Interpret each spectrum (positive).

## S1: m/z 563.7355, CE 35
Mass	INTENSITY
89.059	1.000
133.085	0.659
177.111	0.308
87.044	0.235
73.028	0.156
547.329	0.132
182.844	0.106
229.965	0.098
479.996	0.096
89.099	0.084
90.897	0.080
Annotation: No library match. Formula: undetermined. The spectrum may be mixed. tR 212 s.

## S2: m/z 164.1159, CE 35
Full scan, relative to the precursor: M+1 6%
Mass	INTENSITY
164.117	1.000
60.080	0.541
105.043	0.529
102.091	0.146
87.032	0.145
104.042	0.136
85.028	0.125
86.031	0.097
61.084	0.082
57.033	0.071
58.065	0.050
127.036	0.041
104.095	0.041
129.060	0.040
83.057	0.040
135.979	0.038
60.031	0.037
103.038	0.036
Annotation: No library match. Formula: undetermined. Neutral losses: C3H9N to 105.043. tR 519 s.

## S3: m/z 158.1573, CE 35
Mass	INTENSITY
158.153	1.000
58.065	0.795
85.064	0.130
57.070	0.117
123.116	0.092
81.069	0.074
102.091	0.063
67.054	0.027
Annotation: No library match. Formula: undetermined. The spectrum may be mixed. tR 294 s.

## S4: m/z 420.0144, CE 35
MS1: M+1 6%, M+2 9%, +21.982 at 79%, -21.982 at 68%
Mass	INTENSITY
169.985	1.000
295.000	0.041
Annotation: Reads as inorganic or metal-containing ion. Confidence 0.65. tR 568 s.

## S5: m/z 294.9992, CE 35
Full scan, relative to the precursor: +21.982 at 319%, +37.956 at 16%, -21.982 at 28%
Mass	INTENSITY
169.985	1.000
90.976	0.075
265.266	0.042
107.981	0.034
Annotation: Reads as inorganic or metal-containing ion. Confidence 0.65. tR 568 s.

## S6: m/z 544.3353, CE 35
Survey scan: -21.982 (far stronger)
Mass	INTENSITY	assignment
544.336	1.000	precursor
104.106	0.896	C5H14NO+
485.262	0.874	C23H43NaO7P+
105.069	0.353	C8H9+
74.084	0.205
124.989	0.184
276.133	0.180	C10H24NNaO4P+
Annotation: Likely the lipid LPC 18:1 (C26H52NO7P, [M+Na]+). Confidence 0.82. tR 247 s.

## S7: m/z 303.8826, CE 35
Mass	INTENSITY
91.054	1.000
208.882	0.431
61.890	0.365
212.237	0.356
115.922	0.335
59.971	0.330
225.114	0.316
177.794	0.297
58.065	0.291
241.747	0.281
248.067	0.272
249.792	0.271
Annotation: Reads as inorganic or metal-containing ion. A better scan would help confirm this. Confidence 0.78. The spectrum may be mixed. tR 585 s.

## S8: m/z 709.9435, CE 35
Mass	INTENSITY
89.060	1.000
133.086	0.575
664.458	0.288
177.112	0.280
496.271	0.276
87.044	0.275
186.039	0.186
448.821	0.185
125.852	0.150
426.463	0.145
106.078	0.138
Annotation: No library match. Formula: undetermined. The spectrum may be mixed. tR 458 s.

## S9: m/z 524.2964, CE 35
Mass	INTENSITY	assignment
339.288	1.000	C21H39O3+
89.059	0.600	C4H9O2+
88.039	0.347	C3H6NO2+
133.085	0.294	C6H13O3+
73.028	0.199	C3H5O2+
352.283	0.189	C21H38NO3+
478.847	0.146
301.368	0.146
514.396	0.145
133.883	0.143
126.069	0.142
502.294	0.141
86.070	0.139
452.840	0.138
189.903	0.138
127.094	0.138
95.043	0.137
94.968	0.127
Annotation: Likely the lipid LPS 18:1 (C24H46NO9P, [M+H]+). Confidence 0.77. The spectrum may be mixed. tR 473 s.

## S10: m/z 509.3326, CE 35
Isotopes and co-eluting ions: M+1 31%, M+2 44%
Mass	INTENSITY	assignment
184.072	1.000	C5H15NO4P+
89.059	0.123
133.085	0.076
86.096	0.065	C5H12N+
174.977	0.064
123.030	0.061
164.145	0.061
148.833	0.060
334.177	0.059	C15H29NO5P+
471.240	0.059
114.050	0.052
Annotation: [M+H]+ of C24H49N2O7P; a weak lead is CCCCCCCCCCCCCCCC(=O)NC(COP(=O)([O-])OCC[N+](C)(C)C)C(=O)O or something close to it. Confidence 0.54. tR 460 s.
Candidates for C24H49N2O7P [M+H]+, with the chance of each: CCCCCCCCCCCCCCCC(=O)NC(COP(=O)([O-])OCC[N+](C)(C)C)C(=O)O (0.54); none of these (0.46)

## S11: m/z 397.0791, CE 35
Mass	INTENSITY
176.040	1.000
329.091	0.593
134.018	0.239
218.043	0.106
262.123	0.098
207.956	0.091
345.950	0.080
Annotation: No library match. Tentative formulas, best first: C15H17N4O7S+ (74% of fragment height). tR 589 s.

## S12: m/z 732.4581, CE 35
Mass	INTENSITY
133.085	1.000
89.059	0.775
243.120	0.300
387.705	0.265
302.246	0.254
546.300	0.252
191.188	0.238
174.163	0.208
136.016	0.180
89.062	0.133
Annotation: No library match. Formula: undetermined. The spectrum may be mixed. tR 426 s.

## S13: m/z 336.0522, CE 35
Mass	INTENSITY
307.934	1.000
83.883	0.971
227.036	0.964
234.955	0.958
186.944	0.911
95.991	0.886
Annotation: Reads as inorganic or metal-containing ion. Confidence 0.65. tR 478 s.

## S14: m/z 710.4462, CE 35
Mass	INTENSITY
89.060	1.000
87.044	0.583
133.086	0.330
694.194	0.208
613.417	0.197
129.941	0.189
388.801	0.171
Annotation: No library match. Tentative formulas, best first: C38H64NO11+ (68% of fragment height). The spectrum may be mixed. tR 261 s.

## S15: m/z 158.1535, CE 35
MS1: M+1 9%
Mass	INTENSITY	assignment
158.153	1.000	precursor
58.065	0.799	C3H8N+
85.064	0.124	C5H9O+
57.070	0.118	C4H9+
123.116	0.101	C9H15+
81.069	0.067	C6H9+
102.091	0.067	C5H12NO+
67.054	0.032	C5H7+
Annotation: Likely 2,2,6,6-Tetramethyl-4-piperidinol, CC1(C)CC(O)CC(C)(C)N1 (C9H19NO, [M+H]+). Confidence 0.77. tR 295 s.
Candidates for C9H19NO [M+H]+, with the chance of each: 2,2,6,6-Tetramethyl-4-piperidinol, CC1(C)CC(O)CC(C)(C)N1 (0.77); none of these (0.23)

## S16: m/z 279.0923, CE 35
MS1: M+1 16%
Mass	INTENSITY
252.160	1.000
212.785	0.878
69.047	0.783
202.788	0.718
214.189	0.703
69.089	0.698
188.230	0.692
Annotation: Ion formula probably C8H15N4O7+. Some main peaks are unassigned, so the spectrum may be mixed. tR 578 s.

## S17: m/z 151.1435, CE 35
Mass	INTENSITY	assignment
76.075	1.000	C3H10NO+
59.073	0.227
58.065	0.176	C3H8N+
Annotation: The ion is C6H19N2O2+. Confidence 1.00. tR 313 s.

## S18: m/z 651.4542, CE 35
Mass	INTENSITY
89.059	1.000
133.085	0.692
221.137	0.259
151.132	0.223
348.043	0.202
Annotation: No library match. Formula: undetermined. The spectrum may be mixed. tR 361 s.

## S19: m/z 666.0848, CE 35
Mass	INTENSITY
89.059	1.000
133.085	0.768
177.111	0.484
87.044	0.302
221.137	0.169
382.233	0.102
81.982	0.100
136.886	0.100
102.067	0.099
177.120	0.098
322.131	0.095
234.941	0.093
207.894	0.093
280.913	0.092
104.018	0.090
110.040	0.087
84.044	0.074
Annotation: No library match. Formula: undetermined. tR 446 s.

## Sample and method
Source: Homo sapiens
Instrument: Obitrap ID-X Tribrid
Sample metadata: material: tibial bone; time: 2-10 days (fresh, pre-placement); method: HILIC, positive ESI, metabolomics; clinical group: deceased body donor; decomposition stage: Fresh
Dataset: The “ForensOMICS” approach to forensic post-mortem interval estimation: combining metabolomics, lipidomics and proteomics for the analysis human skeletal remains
